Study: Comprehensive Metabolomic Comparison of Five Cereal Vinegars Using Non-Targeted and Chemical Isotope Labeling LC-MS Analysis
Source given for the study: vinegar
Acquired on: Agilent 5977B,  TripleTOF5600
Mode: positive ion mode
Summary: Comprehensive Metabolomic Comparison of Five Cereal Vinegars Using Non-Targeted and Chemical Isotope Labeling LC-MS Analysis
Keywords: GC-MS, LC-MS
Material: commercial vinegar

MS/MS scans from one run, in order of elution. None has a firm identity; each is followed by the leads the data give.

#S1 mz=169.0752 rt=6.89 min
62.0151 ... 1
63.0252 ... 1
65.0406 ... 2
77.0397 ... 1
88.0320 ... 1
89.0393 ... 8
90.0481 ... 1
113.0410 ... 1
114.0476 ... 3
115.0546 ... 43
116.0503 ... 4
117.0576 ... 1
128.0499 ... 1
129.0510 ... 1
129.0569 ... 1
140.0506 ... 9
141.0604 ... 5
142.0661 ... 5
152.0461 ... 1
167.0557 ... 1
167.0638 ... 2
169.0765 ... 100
Likely 5-Carboline, c1ccc2c(c1)[nH]c1ccncc12 or a close isomer (C11H8N2, [M+H]+).
Structure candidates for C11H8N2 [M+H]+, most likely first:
Norharman, c1ccc2c(c1)[nH]c1cnccc12 (0.30)
5-Carboline, c1ccc2c(c1)[nH]c1ccncc12 (0.05)
not listed (0.65)

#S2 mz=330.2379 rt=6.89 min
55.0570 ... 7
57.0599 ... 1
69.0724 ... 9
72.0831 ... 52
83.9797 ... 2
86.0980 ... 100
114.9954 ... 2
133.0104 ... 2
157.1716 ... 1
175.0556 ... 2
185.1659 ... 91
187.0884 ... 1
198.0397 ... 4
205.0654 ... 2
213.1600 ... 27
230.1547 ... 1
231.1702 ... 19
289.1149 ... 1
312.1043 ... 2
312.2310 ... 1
The ion is C16H32N3O4+. This scan alone may not settle the call. Some main peaks are unassigned, so the spectrum may be mixed.

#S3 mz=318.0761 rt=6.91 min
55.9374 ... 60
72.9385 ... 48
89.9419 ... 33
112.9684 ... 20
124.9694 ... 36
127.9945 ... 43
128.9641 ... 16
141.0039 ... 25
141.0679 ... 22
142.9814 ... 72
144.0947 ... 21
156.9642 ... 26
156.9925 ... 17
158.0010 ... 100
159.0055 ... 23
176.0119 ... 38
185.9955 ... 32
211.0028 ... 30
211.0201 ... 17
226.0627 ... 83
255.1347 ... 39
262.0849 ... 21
No confident match or formula.

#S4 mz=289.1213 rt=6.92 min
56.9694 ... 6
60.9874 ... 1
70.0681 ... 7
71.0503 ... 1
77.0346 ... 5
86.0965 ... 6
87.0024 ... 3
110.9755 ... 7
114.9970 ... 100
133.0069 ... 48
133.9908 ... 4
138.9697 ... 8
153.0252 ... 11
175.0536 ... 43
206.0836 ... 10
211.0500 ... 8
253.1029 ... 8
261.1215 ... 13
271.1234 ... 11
Small ions: 86.0965 C5H12N+. Ranked ion formulas (unconfirmed): C12H21N2O4S+ (66% of fragment height).

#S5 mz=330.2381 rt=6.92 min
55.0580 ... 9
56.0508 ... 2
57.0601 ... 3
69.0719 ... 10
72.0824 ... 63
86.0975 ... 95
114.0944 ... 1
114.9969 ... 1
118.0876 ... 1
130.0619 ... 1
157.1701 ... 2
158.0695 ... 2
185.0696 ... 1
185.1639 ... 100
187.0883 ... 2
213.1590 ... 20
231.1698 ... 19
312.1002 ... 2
Tentatively Val-Val-Ile, CCC(C)C(NC(=O)C(NC(=O)C(N)C(C)C)C(C)C)C(=O)O or a related isomer (C16H31N3O4, [M+H]+).
Structure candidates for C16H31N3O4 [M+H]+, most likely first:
Val-Val-Ile, CCC(C)C(NC(=O)C(NC(=O)C(N)C(C)C)C(C)C)C(=O)O (0.18)
Val-Ile-Val, CCC(C)C(NC(=O)C(N)C(C)C)C(=O)NC(C(=O)O)C(C)C (0.13)
not listed (0.69)

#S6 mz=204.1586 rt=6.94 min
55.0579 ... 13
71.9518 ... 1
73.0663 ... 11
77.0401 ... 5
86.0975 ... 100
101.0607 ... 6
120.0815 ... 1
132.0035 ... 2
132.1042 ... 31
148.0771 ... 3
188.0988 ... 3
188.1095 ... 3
Tentative composition C10H22NO3+. The call may need more than this one scan.

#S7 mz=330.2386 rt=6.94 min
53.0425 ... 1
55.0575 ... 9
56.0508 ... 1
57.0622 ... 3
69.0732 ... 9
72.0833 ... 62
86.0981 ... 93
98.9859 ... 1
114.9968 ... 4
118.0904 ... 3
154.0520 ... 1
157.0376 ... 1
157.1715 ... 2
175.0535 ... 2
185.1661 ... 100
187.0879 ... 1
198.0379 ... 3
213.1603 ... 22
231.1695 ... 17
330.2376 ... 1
The ion is C16H32N3O4+. This scan alone may not settle the call. Some main peaks are unassigned, so the spectrum may be mixed.

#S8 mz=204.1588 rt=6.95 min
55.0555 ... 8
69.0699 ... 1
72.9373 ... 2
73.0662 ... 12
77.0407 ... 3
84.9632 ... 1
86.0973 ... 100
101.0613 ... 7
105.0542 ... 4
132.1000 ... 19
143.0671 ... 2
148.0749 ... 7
Tentative composition C10H22NO3+. The call may need more than this one scan.

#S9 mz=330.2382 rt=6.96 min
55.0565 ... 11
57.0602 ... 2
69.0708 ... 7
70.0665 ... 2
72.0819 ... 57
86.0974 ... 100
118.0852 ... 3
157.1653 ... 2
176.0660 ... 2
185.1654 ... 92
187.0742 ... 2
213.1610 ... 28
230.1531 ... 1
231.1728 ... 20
Tentatively Val-Val-Ile, CCC(C)C(NC(=O)C(NC(=O)C(N)C(C)C)C(C)C)C(=O)O or a related isomer (C16H31N3O4, [M+H]+).
Structure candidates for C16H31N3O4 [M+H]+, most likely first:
Val-Val-Ile, CCC(C)C(NC(=O)C(NC(=O)C(N)C(C)C)C(C)C)C(=O)O (0.18)
Val-Ile-Val, CCC(C)C(NC(=O)C(N)C(C)C)C(=O)NC(C(=O)O)C(C)C (0.13)
not listed (0.69)

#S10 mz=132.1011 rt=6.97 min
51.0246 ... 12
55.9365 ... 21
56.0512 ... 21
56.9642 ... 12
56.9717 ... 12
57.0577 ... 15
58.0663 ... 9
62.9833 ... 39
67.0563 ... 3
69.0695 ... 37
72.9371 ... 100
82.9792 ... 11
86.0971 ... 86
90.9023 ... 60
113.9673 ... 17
Mass differences fit CH2O2 to 86.0971. The ion is C6H14NO2+. Some main peaks are unassigned, so the spectrum may be mixed.

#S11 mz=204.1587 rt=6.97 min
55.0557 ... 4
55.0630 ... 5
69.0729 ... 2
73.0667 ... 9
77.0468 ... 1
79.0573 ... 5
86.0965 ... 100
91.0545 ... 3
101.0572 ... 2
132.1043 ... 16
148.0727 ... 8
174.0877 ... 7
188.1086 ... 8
Tentative composition C10H22NO3+. The call may need more than this one scan.

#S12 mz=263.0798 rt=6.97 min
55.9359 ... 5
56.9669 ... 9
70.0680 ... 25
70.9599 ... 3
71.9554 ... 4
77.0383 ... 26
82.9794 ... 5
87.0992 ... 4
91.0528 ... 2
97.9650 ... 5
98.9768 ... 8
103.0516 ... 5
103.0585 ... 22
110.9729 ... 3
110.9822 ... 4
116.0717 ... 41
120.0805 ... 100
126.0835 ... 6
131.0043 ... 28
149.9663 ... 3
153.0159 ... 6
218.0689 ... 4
Small ions: 120.0805 C8H10N+, 116.0717 C5H10NO2+, 77.0383 C6H5+. Commonly read as 120.0805 (phenylalanine immonium), though other structures fit. Ranked ion formulas (unconfirmed): C8H15N4O4S+ (58% of fragment height).

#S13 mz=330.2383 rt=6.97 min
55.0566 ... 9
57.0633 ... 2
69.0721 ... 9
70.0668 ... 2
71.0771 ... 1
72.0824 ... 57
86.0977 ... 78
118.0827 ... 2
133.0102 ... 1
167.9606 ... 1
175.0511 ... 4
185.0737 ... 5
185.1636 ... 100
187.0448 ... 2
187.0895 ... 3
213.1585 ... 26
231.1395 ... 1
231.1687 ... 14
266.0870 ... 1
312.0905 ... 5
The ion is C16H32N3O4+. This scan alone may not settle the call.

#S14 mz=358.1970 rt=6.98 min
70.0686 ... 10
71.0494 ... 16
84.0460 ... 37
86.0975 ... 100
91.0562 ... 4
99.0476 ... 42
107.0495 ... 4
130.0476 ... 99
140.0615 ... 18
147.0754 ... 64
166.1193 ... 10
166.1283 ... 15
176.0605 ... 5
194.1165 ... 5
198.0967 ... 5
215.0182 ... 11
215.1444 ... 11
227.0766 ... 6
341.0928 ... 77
C16H28N3O6+; most likely C16H27N3O6 as [M+H]+. No structure assigned.

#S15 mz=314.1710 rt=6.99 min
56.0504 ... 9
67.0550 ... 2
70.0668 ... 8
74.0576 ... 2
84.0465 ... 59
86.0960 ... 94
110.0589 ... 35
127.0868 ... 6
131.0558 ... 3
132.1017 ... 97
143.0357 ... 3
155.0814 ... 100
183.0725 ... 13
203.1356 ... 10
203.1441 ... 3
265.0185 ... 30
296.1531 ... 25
Small ions: 86.0960 C5H12N+, 56.0504 C3H6N+. Commonly read as 86.0960 (leucine or isoleucine immonium), though other structures fit.

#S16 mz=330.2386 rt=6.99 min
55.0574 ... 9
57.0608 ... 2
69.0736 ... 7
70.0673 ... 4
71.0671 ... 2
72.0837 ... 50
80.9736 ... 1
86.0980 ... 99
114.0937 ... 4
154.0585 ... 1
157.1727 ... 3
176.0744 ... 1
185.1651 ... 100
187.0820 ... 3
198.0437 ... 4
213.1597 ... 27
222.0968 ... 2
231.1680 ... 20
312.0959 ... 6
The ion is C16H32N3O4+. This scan alone may not settle the call.

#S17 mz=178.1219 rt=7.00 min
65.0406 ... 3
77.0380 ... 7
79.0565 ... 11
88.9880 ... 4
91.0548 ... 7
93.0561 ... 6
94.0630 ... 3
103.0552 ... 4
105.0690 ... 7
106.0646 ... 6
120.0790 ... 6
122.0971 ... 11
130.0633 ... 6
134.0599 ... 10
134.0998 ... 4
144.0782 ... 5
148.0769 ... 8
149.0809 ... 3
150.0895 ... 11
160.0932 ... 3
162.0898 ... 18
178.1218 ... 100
The ion is C11H16NO+. This scan alone may not settle the call.

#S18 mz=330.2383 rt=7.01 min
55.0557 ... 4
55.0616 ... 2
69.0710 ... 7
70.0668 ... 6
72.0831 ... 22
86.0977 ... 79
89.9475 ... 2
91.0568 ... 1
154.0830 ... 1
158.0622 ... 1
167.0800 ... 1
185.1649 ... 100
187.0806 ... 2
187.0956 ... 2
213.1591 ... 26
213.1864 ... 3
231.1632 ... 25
Tentatively Ile-Val-Val, CCC(C)C(N)C(=O)NC(C(=O)NC(C(=O)O)C(C)C)C(C)C or a related isomer (C16H31N3O4, [M+H]+).
Structure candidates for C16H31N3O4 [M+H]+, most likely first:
Ile-Val-Val, CCC(C)C(N)C(=O)NC(C(=O)NC(C(=O)O)C(C)C)C(C)C (0.22)
Leu-Val-Val, CC(C)CC(N)C(=O)NC(C(=O)NC(C(=O)O)C(C)C)C(C)C (0.19)
Val-Leu-Val, CC(C)CC(NC(=O)C(N)C(C)C)C(=O)NC(C(=O)O)C(C)C (0.03)
not listed (0.56)

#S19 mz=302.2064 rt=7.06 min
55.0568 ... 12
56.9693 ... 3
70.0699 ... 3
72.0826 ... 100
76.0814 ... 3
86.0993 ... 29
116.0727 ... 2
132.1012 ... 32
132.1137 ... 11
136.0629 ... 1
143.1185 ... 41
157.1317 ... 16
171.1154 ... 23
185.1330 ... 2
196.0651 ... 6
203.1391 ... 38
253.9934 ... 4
Tentative composition C14H28N3O4+. The call may need more than this one scan. Some main peaks are unassigned, so the spectrum may be mixed.

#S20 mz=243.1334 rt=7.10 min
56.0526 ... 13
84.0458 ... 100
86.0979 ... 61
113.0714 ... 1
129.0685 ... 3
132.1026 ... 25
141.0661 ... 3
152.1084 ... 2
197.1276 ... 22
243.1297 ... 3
Mass differences fit CH2O2 to 197.1276. Tentative composition C11H19N2O4+. May be an in-source fragment.

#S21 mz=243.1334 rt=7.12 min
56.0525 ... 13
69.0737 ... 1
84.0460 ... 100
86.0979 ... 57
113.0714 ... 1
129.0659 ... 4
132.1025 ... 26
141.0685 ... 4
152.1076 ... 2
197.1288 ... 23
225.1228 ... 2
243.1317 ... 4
Mass differences fit CH2O2 to 197.1288. Tentative composition C11H19N2O4+. May be an in-source fragment. Some main peaks are unassigned, so the spectrum may be mixed.

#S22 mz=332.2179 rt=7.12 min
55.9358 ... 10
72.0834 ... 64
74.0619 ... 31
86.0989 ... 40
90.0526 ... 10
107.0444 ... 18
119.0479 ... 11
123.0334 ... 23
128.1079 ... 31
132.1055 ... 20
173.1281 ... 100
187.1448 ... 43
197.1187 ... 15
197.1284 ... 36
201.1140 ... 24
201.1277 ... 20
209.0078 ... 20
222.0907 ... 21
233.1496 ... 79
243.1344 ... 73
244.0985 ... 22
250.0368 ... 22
Tentative composition C15H30N3O5+.
Structure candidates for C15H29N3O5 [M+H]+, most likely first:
Thr-Val-Leu, CC(C)CC(NC(=O)C(NC(=O)C(N)C(C)O)C(C)C)C(=O)O (0.13)
Thr-Val-Ile, CCC(C)C(NC(=O)C(NC(=O)C(N)C(C)O)C(C)C)C(=O)O (0.09)
Leu-Thr-Val, CC(C)CC(N)C(=O)NC(C(=O)NC(C(=O)O)C(C)C)C(C)O (0.07)
Val-Thr-Leu, CC(C)CC(NC(=O)C(NC(=O)C(N)C(C)C)C(C)O)C(=O)O (0.05)
Val-Thr-Ile, CCC(C)C(NC(=O)C(NC(=O)C(N)C(C)C)C(C)O)C(=O)O (0.05)
not listed (0.61)
